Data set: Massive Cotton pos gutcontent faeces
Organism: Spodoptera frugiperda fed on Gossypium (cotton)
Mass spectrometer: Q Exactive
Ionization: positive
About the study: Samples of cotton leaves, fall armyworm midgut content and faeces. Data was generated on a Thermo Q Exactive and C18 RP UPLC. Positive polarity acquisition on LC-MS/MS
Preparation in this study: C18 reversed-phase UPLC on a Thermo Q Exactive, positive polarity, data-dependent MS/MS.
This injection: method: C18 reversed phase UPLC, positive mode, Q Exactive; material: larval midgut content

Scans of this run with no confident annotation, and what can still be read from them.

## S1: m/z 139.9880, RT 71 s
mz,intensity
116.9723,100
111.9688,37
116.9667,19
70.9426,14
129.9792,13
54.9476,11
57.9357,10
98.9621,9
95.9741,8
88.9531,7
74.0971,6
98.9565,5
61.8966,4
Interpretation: Reads as inorganic or metal-containing ion. (p = 0.80)

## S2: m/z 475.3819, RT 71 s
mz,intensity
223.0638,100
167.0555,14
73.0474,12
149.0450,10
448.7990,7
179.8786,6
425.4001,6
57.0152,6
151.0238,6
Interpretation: Reads as siloxane background ion. (p = 0.95)

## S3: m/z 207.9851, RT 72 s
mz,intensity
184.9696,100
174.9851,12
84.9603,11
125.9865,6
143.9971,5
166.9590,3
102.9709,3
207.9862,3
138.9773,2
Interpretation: Reads as inorganic or metal-containing ion. (p = 0.80)

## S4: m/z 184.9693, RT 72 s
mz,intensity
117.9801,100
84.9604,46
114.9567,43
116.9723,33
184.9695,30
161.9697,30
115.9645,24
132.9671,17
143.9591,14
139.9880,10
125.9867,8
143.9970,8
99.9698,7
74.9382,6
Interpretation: Reads as inorganic or metal-containing ion. (p = 0.80)

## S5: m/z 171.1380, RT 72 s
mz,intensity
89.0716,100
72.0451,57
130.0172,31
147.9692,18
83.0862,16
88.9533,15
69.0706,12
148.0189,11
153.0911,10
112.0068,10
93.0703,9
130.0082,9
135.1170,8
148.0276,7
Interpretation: Likely formula C10H18O2 ([M+H]+, ion C10H19O2+).

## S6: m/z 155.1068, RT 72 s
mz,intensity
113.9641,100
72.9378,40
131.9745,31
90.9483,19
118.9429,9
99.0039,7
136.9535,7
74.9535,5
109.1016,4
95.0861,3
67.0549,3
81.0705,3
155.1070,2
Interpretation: Likely formula C9H14O2 ([M+H]+, ion C9H15O2+). Much of the strong signal is not assigned to this ion.

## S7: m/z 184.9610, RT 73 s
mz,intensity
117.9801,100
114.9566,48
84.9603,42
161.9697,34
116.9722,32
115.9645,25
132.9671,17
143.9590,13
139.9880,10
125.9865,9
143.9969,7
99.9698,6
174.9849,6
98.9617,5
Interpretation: Reads as inorganic or metal-containing ion. (p = 0.80)

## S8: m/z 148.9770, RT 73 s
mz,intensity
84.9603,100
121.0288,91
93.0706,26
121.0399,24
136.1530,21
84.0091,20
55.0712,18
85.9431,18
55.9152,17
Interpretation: Precursor loses CH2O2 + H2O to 84.9603.

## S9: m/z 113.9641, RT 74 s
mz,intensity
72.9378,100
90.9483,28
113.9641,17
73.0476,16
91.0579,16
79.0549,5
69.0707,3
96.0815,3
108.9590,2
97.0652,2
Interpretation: Probably not a sample metabolite as such: iron adduct ion, FeC2H4NO+. (p = 0.97)

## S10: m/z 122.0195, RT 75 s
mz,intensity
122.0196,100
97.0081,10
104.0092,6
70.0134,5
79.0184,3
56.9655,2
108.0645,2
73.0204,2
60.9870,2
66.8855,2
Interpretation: Precursor loses H2O to 104.0092.

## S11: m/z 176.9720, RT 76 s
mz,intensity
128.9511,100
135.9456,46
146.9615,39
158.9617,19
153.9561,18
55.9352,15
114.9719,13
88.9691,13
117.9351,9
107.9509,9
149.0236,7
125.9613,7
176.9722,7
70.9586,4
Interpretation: Reads as inorganic or metal-containing ion. (p = 0.80)

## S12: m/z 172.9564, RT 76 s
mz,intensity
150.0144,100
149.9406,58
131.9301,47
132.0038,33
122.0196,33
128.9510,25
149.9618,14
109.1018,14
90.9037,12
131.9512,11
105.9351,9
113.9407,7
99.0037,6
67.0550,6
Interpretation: Reads as inorganic or metal-containing ion. (p = 0.80)

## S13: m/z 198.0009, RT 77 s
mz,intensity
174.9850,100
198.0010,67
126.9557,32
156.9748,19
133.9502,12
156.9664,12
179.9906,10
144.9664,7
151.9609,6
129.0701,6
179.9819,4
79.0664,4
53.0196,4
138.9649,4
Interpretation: Reads as inorganic or metal-containing ion. (p = 0.80)

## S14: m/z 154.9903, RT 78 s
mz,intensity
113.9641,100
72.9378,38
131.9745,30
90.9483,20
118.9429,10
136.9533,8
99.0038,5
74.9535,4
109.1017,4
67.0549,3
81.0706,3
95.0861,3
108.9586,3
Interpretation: Reads as inorganic or metal-containing ion. (p = 0.80)

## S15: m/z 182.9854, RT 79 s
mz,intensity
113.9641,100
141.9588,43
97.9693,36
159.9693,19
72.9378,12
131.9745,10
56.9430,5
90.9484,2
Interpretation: Reads as inorganic or metal-containing ion. (p = 0.80)
